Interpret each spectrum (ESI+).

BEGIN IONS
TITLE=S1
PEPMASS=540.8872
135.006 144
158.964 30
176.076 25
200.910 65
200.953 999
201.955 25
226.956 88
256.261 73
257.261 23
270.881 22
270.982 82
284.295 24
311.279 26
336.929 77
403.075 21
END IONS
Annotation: Reads as inorganic or metal-containing ion. Estimated probability 0.80. RT 9.4 min.

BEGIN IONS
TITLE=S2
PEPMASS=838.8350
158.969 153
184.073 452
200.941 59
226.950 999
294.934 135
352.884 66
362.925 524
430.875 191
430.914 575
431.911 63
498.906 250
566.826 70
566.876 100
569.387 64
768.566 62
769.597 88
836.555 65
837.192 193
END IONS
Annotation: Probably not a sample metabolite as such: salt cluster ion, C12H12O24Na13+. Estimated probability 0.71. RT 9.4 min.

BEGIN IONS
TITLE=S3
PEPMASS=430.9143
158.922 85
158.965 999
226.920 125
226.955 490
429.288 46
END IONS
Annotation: Reads as inorganic or metal-containing ion. This scan alone may not settle the call. Estimated probability 0.78. RT 9.5 min.

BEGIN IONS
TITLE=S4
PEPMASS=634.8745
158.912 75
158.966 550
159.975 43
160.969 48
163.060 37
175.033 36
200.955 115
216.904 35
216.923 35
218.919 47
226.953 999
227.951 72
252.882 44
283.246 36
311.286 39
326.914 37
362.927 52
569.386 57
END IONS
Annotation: Reads as inorganic or metal-containing ion. Estimated probability 0.80. RT 9.5 min.

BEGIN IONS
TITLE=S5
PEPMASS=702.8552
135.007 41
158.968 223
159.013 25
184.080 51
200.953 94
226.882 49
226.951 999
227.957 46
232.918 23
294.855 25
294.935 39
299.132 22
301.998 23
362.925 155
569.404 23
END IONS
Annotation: Probably not a sample metabolite as such: salt cluster ion, C7H14O21P2Na9+. Estimated probability 0.82. RT 9.5 min.

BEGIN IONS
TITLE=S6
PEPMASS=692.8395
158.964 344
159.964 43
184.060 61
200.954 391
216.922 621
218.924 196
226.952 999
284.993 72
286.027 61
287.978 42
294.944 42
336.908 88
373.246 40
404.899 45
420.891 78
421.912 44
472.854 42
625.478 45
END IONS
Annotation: Reads as inorganic or metal-containing ion. Estimated probability 0.80. RT 9.5 min.

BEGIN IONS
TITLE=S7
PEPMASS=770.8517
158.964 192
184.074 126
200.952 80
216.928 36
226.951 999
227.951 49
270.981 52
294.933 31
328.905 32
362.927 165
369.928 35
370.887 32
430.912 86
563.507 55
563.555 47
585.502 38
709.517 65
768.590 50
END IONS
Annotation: Probably not a sample metabolite as such: salt cluster ion, C11H7O18F6Na10+. This scan alone may not settle the call. Estimated probability 0.88. RT 9.7 min.

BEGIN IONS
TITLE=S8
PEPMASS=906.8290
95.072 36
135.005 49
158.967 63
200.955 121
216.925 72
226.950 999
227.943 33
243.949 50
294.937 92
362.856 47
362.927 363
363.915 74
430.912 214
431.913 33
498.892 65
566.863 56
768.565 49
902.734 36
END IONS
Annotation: Probably not a sample metabolite as such: salt cluster ion, C13H13O26Na14+. This scan alone may not settle the call. Estimated probability 0.88. RT 9.7 min.

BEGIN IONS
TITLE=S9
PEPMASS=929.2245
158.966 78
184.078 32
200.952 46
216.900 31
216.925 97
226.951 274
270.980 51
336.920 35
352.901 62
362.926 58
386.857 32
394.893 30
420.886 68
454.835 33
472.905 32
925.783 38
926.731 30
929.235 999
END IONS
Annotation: Reads as siloxane background ion. This scan alone may not settle the call. Estimated probability 0.93. RT 9.7 min.

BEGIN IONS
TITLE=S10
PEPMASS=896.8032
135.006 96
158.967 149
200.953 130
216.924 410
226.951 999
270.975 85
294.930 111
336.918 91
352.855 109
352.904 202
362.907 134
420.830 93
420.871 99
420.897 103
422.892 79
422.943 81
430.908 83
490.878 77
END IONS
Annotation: Probably not a sample metabolite as such: salt cluster ion, C12H12O24ClNa14+. This scan alone may not settle the call. Estimated probability 0.84. RT 9.7 min.

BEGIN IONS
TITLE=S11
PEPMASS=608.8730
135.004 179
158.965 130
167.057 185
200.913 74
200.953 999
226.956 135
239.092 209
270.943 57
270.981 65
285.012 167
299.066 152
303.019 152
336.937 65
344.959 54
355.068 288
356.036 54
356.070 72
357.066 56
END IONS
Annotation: Reads as inorganic or metal-containing ion. This scan alone may not settle the call. Estimated probability 0.78. RT 9.8 min.

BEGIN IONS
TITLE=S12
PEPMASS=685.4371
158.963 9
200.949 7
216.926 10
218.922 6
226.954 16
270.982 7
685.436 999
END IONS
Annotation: Composition C42H63NaO4P+; not identified further. Another ion of the same compound would help confirm this. RT 9.8 min.

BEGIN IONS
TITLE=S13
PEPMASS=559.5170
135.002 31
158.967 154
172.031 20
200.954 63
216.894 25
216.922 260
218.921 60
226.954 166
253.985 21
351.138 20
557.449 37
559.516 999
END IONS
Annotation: Reads as inorganic or metal-containing ion. Estimated probability 0.80. RT 9.9 min.

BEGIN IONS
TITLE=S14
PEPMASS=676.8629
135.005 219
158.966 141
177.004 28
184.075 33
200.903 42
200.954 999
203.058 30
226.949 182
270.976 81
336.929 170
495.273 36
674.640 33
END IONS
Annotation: Reads as inorganic or metal-containing ion. Estimated probability 0.80. RT 9.9 min.

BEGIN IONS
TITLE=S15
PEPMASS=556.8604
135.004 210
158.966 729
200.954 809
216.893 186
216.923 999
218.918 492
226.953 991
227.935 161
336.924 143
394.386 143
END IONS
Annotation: Reads as inorganic or metal-containing ion. Estimated probability 0.80. RT 9.9 min.

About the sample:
Source given for the study: animalia
Instrument: maXis
Preparation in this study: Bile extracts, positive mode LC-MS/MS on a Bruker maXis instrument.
Method: positive mode LC-MS/MS, maXis
Material: bile
Dataset: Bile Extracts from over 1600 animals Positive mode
